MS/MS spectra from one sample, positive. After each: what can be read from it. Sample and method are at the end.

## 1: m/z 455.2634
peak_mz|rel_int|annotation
275.2003|100|C18H27O2+
81.0704|96|C6H9+
79.0548|38|C6H7+
109.0651|37|C7H9O+
91.0547|37|C7H7+
67.0550|31|C5H7+
105.0702|29|C8H9+
93.0704|28|C7H9+
119.0856|26|C9H11+
133.1011|22|C10H13+
81.0341|21|C5H5O+
95.0860|21|C7H11+
107.0857|19|C8H11+
147.1167|17|C11H15+
55.0551|16|C4H7+
69.0706|14|C5H9+
121.1013|14|C9H13+
83.0861|13|C6H11+
145.1011|13|C11H13+
109.0286|12|C6H5O2+
131.0855|12|C10H11+
149.1323|12|C11H17+
247.2057|11|C17H27O+
95.0495|11|C6H7O+
455.2660|10|C24H39O8+ (precursor)
293.2108|10|C18H29O3+
107.0493|9|C7H7O+
159.1166|9|C12H15+
Result: Ion formula probably C24H39O8+. Energy setting: 27.5.

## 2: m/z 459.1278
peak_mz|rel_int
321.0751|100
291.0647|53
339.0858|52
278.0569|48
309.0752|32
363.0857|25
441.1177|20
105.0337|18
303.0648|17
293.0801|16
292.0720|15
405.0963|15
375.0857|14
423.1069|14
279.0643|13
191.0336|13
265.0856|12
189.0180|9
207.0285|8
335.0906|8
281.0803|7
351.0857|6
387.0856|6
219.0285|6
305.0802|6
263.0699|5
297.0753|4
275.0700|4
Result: Likely formula C23H22O10 ([M+H]+, ion C23H23O10+). Energy setting: 27.5.

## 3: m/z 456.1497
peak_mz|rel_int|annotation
147.0439|100|C9H7O2+
119.0493|16|C8H7O+
91.0547|5|C7H7+
195.0110|4|
208.0966|3|
231.0660|3|
Result: Ion formula probably C20H26NO11+. Energy setting: 27.5.

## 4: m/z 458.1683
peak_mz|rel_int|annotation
70.0407|100|
99.0808|15|C6H11O+
85.0290|5|C4H5O2+
127.0390|4|C6H7O3+
227.0833|4|
109.0287|3|
117.0911|3|
57.0707|3|
97.0289|2|
195.1014|2|
Result: Tentatively CC(C)(C)C(OC1OC(CO)C(O)C(O)C1O)C(Oc1ccc(Cl)cc1)n1cncn1 or a related isomer (C20H28ClN3O7, [M+H]+). Energy setting: 27.5.
Possible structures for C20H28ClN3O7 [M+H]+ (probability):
CC(C)(C)C(OC1OC(CO)C(O)C(O)C1O)C(Oc1ccc(Cl)cc1)n1cncn1: 0.39
none of these: 0.61

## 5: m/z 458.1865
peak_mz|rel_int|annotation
116.0708|100|C5H10NO2+
70.0659|57|C4H8N+
278.0043|4|
277.0016|2|
114.8934|2|
Result: Likely formula C17H31NO13 ([M+H]+, ion C17H32NO13+). Energy setting: 27.5.
Possible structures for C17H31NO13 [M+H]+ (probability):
CC(C)(OCC1OC(OC2OC(CO)C(O)C(O)C2O)C(O)C(O)C1O)C(N)C(=O)O: 0.12
none of these: 0.88

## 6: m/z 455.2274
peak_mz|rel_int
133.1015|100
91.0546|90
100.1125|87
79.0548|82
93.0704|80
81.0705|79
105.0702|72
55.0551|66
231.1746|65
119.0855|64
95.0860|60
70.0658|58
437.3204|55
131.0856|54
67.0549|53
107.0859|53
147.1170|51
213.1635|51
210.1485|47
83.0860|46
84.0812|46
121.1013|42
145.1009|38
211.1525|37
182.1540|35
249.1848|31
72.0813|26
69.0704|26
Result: Small ions: 147.1170 C11H15+, 133.1015 C10H13+, 131.0856 C10H11+, 121.1013 C9H13+, 119.0855 C9H11+, 107.0859 C8H11+, 105.0702 C8H9+, 100.1125 C6H14N+, 95.0860 C7H11+, 93.0704 C7H9+, 91.0546 C7H7+, 84.0812 C5H10N+, 83.0860 C6H11+, 81.0705 C6H9+, 79.0548 C6H7+, 72.0813 C4H10N+, 69.0704 C5H9+. Energy setting: 27.5.

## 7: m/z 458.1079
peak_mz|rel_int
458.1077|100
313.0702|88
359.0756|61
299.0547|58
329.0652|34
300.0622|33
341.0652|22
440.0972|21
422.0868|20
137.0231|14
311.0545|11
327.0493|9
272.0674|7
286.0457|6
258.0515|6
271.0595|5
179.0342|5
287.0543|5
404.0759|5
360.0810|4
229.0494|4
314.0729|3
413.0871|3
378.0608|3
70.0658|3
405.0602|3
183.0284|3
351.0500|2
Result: Likely formula C22H19NO10 ([M+H]+, ion C22H20NO10+). Energy setting: 27.5.

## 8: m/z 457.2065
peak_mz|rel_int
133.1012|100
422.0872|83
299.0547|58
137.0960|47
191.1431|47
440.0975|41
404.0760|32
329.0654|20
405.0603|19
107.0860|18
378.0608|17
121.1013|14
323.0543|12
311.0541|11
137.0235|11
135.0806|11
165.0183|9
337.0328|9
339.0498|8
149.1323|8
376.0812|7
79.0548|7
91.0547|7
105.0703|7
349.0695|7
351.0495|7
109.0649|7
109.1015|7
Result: Likely formula C22H32O10 ([M+H]+, ion C22H33O10+). Much of the strong signal is not assigned to this ion. Energy setting: 27.5.

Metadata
Organism listed for the study: Passiflora edulis
Instrument: Q Exactive
Study: Reference metabolome of Passiflora edulis, several tissues, redundant spectra removed
